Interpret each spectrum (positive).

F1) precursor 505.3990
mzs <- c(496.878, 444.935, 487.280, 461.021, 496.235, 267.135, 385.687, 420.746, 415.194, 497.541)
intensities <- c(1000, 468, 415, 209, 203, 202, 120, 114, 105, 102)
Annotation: Likely siloxane background ion. This scan alone may not settle the call. Retention 15.4 min.

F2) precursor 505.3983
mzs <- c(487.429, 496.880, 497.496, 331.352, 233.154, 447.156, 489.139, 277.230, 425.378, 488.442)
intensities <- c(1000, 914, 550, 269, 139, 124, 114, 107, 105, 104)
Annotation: Likely siloxane background ion. This scan alone may not settle the call. Retention 15.8 min.

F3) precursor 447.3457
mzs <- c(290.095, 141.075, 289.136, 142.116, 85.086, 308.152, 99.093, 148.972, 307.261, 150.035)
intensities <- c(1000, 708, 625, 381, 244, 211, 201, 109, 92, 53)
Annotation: Ion formula probably C28H47O4+. This scan alone may not settle the call. Some main peaks are unassigned, so the spectrum may be mixed. Retention 16.0 min.

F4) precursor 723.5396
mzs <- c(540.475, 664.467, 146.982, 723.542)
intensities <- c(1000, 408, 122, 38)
ion <- c(NA, "C36H68NNaO6P+", "C2H5NaO4P+", "C39H77N2NaO6P+ precursor")
Annotation: Tentatively the lipid SM 34:2;O2 (C39H77N2O6P, [M+Na]+). Retention 16.3 min.

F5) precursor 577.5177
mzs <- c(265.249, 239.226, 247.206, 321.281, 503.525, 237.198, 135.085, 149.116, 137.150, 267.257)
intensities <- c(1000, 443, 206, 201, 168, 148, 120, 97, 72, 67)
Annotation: Ion formula C37H69O4+; adduct and structure open. This scan alone may not settle the call. Retention 16.4 min.

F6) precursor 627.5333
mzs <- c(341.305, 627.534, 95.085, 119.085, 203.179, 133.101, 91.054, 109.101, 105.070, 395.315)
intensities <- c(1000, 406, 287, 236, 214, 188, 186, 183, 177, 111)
ion <- c("C21H41O3+", "C41H71O4+ precursor", "C7H11+", "C9H11+", "C15H23+", "C10H13+", "C7H7+", "C8H13+", "C8H9+", "C24H43O4+")
Annotation: Ion formula probably C41H71O4+. Retention 16.6 min.

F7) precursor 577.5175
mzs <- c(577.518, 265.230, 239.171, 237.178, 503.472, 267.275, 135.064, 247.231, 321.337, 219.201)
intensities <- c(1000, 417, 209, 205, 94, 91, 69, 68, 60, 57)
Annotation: Ion formula C37H69O4+; adduct and structure open. This scan alone may not settle the call. Retention 16.7 min.

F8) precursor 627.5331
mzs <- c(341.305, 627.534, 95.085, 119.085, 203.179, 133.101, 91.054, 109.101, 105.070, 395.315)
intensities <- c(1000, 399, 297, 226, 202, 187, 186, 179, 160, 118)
ion <- c("C21H41O3+", "C41H71O4+ precursor", "C7H11+", "C9H11+", "C15H23+", "C10H13+", "C7H7+", "C8H13+", "C8H9+", "C24H43O4+")
Annotation: Ion formula probably C41H71O4+. Retention 16.9 min.

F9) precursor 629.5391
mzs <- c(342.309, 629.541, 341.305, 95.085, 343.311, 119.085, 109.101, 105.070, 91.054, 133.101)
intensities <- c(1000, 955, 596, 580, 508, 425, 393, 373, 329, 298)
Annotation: Ion formula probably C41H71O4+. Class: Glycerolipids. What was isolated is the M+2 isotope of that ion. Retention 16.9 min.

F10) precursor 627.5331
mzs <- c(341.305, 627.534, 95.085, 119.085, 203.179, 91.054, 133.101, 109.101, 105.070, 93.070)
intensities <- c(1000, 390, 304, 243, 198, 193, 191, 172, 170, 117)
ion <- c("C21H41O3+", "C41H71O4+ precursor", "C7H11+", "C9H11+", "C15H23+", "C7H7+", "C10H13+", "C8H13+", "C8H9+", "C7H9+")
Annotation: Ion formula probably C41H71O4+. Retention 17.0 min.

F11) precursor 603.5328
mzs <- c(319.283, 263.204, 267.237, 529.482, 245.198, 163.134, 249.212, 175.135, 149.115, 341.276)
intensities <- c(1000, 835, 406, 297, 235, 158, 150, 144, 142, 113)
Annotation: Ion formula probably C39H71O4+. This scan alone may not settle the call. Retention 17.1 min.

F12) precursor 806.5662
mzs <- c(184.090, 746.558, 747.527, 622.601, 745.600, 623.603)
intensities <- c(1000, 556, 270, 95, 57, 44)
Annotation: Ion formula probably C46H81NO8P+. This scan alone may not settle the call. Retention 17.5 min.

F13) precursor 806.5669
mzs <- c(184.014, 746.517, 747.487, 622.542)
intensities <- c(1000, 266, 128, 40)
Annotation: Ion formula probably C46H81NO8P+. This scan alone may not settle the call. Retention 17.6 min.

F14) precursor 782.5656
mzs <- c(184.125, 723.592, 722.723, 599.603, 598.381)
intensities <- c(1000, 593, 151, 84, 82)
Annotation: Tentatively the lipid PC 36:4 (C44H80NO8P, [M+H]+). Retention 18.7 min.

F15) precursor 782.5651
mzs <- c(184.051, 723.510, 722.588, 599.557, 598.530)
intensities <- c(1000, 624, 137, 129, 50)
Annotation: Tentatively the lipid PC 34:1 (C42H82NO8P, [M+Na]+). Retention 18.8 min.

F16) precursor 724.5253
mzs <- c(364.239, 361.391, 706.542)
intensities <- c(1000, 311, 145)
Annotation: Ion formula probably C41H75NO7P+. Class: Glycerophospholipids. This scan alone may not settle the call. Retention 19.9 min.

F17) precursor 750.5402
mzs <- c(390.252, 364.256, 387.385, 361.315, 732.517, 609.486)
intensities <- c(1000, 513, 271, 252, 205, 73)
ion <- c(NA, NA, "C27H49N+•", NA, NA, NA)
Annotation: Ion formula probably C43H77NO7P+. Class: Glycerophospholipids. This scan alone may not settle the call. Retention 20.1 min.

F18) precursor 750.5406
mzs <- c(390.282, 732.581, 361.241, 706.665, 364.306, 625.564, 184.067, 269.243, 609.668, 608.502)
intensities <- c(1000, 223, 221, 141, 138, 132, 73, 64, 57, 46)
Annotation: Ion formula probably C43H77NO7P+. Retention 20.2 min.

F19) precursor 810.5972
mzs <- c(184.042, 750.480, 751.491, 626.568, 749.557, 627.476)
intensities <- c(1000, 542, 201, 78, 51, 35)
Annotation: Ion formula probably C46H85NO8P+. This scan alone may not settle the call. Retention 20.6 min.

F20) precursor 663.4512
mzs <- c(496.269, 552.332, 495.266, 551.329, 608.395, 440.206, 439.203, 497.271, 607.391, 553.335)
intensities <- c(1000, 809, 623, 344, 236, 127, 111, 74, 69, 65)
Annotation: Likely Tris(2,4-di-tert-butylphenyl)phosphate, CC(C)(C)c1ccc(OP(=O)(Oc2ccc(C(C)(C)C)cc2C(C)(C)C)Oc2ccc(C(C)(C)C)cc2C(C)(C)C)c(C(C)(C)C)c1 (C42H63O4P, [M+H]+). Retention 20.9 min.

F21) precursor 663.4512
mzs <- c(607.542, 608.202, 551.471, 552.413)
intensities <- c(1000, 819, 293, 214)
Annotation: Ion formula C42H64O4P+; adduct and structure open. This scan alone may not settle the call. Some main peaks are unassigned, so the spectrum may be mixed. Retention 20.9 min.

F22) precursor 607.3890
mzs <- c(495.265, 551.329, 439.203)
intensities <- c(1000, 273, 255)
ion <- c("C30H40O4P+", "C34H48O4P+", "C26H32O4P+")
Annotation: C38H56O4P+; most likely C38H55O4P as [M+H]+. No structure assigned. Class: Organic phosphoric acids and derivatives. Retention 20.9 min.
Possible structures for C38H55O4P [M+H]+ (probability): 16% CC(C)(C)c1ccc(OP(=O)(Oc2ccc(C(C)(C)C)cc2C(C)(C)C)Oc2ccc(C(C)(C)C)cc2C(C)(C)C)cc1 (in silico) | 4% (2-tert-butylphenyl) bis(2,4-ditert-butylphenyl) phosphate, CC(C)(C)c1ccc(OP(=O)(Oc2ccccc2C(C)(C)C)Oc2ccc(C(C)(C)C)cc2C(C)(C)C)c(C(C)(C)C)c1 | 80% not listed

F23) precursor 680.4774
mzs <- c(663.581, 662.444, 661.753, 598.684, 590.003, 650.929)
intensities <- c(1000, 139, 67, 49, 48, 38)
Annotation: Ion formula probably C42H67NO4P+. Another ion of the same compound would help confirm this. Some main peaks are unassigned, so the spectrum may be mixed. Retention 20.9 min.

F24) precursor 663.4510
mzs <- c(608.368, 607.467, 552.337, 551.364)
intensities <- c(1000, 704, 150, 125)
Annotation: Ion formula C42H64O4P+; adduct and structure open. This scan alone may not settle the call. Some main peaks are unassigned, so the spectrum may be mixed. Retention 21.0 min.

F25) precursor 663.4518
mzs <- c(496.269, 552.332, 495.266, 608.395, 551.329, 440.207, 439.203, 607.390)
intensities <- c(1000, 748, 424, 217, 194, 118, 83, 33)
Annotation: Likely Tris(2,4-di-tert-butylphenyl)phosphate, CC(C)(C)c1ccc(OP(=O)(Oc2ccc(C(C)(C)C)cc2C(C)(C)C)Oc2ccc(C(C)(C)C)cc2C(C)(C)C)c(C(C)(C)C)c1 (C42H63O4P, [M+H]+). Retention 21.2 min.

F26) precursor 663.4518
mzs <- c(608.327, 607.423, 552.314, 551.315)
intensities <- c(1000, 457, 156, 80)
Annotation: Ion formula C42H64O4P+; adduct and structure open. This scan alone may not settle the call. Some main peaks are unassigned, so the spectrum may be mixed. Retention 21.2 min.

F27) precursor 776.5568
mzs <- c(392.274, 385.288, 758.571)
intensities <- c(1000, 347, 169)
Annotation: Ion formula probably C45H79NO7P+. This scan alone may not settle the call. Retention 21.3 min.

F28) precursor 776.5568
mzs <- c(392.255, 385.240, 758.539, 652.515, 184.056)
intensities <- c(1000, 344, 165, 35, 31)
ion <- c("C19H39NO5P+", "C27H31NO+•", NA, NA, NA)
Annotation: Likely the lipid PE 40:5 (C45H80NO8P, [M+H-H2O]+). This scan alone may not settle the call. Retention 21.4 min.

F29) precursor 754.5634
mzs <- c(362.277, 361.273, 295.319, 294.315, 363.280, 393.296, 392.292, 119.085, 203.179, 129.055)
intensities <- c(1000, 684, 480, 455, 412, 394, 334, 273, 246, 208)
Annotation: By mass alone: 129.055 C6H9O3+, 119.085 C9H11+. Retention 21.7 min.

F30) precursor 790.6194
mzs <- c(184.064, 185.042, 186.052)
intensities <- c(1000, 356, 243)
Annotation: Tentatively the lipid PC 36:1 (C44H86NO8P, [M+H]+). What was isolated is the M+2 isotope of that ion. Retention 21.9 min.

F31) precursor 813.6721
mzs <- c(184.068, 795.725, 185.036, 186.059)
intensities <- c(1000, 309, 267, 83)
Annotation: Ion formula probably C47H92N2O6P+. What was isolated is the M+2 isotope of that ion. Retention 22.1 min.

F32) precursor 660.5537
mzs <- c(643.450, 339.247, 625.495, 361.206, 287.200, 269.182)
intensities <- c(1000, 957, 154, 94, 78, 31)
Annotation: Ion formula C41H74NO5+; adduct and structure open. This scan alone may not settle the call. Some main peaks are unassigned, so the spectrum may be mixed. Retention 22.1 min.

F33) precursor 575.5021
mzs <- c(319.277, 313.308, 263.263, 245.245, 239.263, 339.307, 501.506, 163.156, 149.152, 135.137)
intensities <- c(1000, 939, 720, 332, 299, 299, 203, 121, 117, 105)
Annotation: Ion formula C37H67O4+; adduct and structure open. This scan alone may not settle the call. Some main peaks are unassigned, so the spectrum may be mixed. Retention 22.2 min.

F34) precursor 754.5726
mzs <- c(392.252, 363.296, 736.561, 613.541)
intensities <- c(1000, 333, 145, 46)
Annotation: Ion formula probably C43H81NO7P+. Retention 22.2 min.

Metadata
Sample origin: Homo sapiens
Preparation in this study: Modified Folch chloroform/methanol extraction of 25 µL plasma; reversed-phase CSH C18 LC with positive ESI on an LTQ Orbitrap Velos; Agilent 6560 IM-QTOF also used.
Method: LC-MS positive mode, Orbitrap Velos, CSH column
Extract: modified Folch chloroform/methanol
Material: plasma
Study: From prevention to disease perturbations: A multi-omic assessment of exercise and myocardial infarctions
